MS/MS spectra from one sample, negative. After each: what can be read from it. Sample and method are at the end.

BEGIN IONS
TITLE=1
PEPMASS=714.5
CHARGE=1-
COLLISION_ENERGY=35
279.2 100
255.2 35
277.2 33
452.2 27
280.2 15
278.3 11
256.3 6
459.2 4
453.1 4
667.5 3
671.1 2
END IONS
Ion formula probably C39H73NO8P-. The call may need more than this one scan. Confidence 0.64. RT 67.1 min.

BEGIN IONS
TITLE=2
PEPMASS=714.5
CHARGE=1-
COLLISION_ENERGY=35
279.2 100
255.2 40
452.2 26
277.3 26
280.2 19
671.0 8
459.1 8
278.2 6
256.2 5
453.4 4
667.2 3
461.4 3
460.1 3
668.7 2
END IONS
Ion formula probably C39H73NO8P-. The call may need more than this one scan. Confidence 0.63. RT 67.5 min.

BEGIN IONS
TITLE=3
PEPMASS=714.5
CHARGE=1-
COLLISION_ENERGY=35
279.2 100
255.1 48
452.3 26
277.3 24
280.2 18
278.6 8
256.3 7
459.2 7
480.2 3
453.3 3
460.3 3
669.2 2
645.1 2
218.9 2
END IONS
Ion formula probably C39H73NO8P-. The call may need more than this one scan. Confidence 0.53. RT 69.1 min.

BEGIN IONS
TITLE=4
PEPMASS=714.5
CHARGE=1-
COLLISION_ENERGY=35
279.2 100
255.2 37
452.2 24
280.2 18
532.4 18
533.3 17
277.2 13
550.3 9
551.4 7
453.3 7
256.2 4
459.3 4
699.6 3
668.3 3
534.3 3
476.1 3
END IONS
Ion formula probably C39H73NO8P-. The call may need more than this one scan. Confidence 0.64. RT 70.0 min.

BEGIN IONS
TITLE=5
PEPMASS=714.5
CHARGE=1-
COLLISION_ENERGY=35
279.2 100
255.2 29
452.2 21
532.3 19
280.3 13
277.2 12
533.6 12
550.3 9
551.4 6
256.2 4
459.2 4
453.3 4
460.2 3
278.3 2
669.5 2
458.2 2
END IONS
Ion formula probably C39H73NO8P-. The call may need more than this one scan. Confidence 0.52. RT 70.0 min.

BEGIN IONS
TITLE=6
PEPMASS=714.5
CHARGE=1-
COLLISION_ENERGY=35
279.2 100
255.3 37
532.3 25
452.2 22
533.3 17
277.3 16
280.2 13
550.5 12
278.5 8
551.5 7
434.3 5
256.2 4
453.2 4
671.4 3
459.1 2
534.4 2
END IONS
Ion formula probably C39H73NO8P-. The call may need more than this one scan. Confidence 0.53. RT 70.2 min.

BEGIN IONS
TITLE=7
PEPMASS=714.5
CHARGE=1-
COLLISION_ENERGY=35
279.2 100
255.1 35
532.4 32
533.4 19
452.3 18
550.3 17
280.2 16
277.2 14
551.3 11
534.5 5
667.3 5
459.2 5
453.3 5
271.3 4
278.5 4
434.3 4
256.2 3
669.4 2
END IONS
Ion formula probably C39H73NO8P-. The call may need more than this one scan. Confidence 0.54. RT 70.3 min.

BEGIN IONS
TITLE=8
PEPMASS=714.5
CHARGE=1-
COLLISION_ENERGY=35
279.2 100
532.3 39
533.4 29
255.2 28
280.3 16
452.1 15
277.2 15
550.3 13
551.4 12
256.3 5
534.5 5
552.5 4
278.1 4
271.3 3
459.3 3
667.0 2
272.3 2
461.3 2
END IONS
Ion formula probably C39H73NO8P-. The call may need more than this one scan. Confidence 0.57. RT 70.5 min.

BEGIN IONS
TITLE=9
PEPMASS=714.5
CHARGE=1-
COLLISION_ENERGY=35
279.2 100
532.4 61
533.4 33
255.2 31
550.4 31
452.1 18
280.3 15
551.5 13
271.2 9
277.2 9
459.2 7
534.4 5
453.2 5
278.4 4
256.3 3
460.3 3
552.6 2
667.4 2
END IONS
Ion formula probably C39H73NO8P-. The call may need more than this one scan. RT 70.7 min.

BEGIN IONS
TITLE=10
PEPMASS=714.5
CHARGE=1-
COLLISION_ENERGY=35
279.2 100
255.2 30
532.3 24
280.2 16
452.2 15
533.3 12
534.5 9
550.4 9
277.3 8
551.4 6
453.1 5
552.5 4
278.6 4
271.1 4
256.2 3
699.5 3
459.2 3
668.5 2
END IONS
Ion formula probably C39H73NO8P-. The call may need more than this one scan. Confidence 0.54. RT 72.3 min.

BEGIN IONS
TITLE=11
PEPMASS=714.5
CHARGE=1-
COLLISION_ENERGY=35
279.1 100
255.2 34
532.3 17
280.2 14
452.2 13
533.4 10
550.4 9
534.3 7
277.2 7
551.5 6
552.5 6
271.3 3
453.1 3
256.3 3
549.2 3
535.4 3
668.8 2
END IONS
Ion formula probably C39H73NO8P-. The call may need more than this one scan. Confidence 0.50. RT 72.4 min.

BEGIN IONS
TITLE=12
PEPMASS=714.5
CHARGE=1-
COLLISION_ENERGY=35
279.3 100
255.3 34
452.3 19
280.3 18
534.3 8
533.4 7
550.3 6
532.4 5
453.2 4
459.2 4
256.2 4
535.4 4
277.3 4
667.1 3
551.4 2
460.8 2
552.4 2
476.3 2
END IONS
Ion formula probably C39H73NO8P-. The call may need more than this one scan. RT 72.8 min.

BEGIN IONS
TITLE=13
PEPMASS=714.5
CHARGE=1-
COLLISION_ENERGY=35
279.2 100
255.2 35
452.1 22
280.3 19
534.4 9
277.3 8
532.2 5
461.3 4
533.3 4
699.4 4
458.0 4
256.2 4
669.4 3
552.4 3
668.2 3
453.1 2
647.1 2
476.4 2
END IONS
Ion formula probably C39H73NO8P-. The call may need more than this one scan. Confidence 0.53. RT 72.9 min.

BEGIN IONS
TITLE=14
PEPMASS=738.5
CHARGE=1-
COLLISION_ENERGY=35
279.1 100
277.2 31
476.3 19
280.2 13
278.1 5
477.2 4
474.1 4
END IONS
Ion formula probably C41H73NO8P-. The call may need more than this one scan. Confidence 0.77. RT 73.7 min.

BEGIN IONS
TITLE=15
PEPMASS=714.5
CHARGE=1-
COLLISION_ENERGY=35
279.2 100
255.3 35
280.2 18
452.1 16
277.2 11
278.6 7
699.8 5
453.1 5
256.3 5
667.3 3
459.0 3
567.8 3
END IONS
Ion formula probably C39H73NO8P-. The call may need more than this one scan. Confidence 0.51. RT 74.0 min.

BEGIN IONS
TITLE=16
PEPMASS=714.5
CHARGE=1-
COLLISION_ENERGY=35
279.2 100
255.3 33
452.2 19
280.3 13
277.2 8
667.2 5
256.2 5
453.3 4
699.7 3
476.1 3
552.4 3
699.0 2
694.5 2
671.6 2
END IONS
Ion formula probably C39H73NO8P-. The call may need more than this one scan. Confidence 0.50. RT 74.3 min.

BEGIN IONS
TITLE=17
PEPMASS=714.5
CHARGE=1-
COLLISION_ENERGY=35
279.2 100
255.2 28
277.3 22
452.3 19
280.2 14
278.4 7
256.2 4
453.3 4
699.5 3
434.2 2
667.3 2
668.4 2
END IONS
Ion formula probably C39H73NO8P-. The call may need more than this one scan. Confidence 0.51. RT 75.4 min.

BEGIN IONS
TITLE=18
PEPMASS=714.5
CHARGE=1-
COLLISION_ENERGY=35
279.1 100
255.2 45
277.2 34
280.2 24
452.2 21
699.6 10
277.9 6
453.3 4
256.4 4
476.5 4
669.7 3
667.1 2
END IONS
Ion formula probably C39H73NO8P-. The call may need more than this one scan. Confidence 0.63. RT 76.2 min.

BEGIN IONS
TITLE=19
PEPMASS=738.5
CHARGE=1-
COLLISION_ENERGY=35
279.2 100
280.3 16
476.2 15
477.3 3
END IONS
Ion formula probably C41H73NO8P-. The call may need more than this one scan. Confidence 0.62. RT 76.6 min.

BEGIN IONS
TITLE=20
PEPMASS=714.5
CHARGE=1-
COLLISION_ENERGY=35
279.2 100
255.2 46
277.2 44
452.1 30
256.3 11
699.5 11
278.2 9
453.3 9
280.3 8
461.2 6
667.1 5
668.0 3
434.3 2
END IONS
Ion formula probably C39H73NO8P-. The call may need more than this one scan. RT 76.7 min.

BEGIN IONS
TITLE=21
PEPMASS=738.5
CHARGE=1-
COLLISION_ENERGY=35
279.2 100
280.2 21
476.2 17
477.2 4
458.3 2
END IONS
Ion formula probably C41H73NO8P-. The call may need more than this one scan. Confidence 0.71. RT 76.8 min.

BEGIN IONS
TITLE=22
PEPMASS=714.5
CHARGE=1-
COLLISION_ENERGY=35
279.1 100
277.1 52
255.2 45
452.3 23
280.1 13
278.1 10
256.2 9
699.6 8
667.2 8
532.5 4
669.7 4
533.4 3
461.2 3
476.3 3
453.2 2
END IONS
Ion formula probably C39H73NO8P-. The call may need more than this one scan. Confidence 0.60. RT 77.0 min.

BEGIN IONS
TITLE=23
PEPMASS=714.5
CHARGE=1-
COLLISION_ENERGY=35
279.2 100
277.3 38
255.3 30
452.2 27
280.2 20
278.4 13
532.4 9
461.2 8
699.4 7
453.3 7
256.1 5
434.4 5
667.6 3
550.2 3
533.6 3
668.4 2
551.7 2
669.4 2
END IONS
Ion formula probably C39H73NO8P-. The call may need more than this one scan. Confidence 0.60. RT 77.1 min.

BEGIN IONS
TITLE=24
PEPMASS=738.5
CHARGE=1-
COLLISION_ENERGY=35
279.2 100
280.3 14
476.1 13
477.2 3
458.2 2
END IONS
Ion formula probably C41H73NO8P-. The call may need more than this one scan. Confidence 0.62. RT 77.1 min.

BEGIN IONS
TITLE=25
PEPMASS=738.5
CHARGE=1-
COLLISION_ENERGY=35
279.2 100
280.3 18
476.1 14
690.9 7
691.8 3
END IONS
Ion formula probably C41H73NO8P-. The call may need more than this one scan. Confidence 0.70. RT 77.3 min.

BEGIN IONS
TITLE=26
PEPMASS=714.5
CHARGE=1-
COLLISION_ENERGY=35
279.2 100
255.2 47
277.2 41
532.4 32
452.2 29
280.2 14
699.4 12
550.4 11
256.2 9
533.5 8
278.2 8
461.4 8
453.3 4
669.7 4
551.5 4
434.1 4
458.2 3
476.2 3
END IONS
Ion formula probably C39H73NO8P-. The call may need more than this one scan. Confidence 0.64. RT 77.3 min.

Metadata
MS platform: Thermo Scientific LTQ FT
Repository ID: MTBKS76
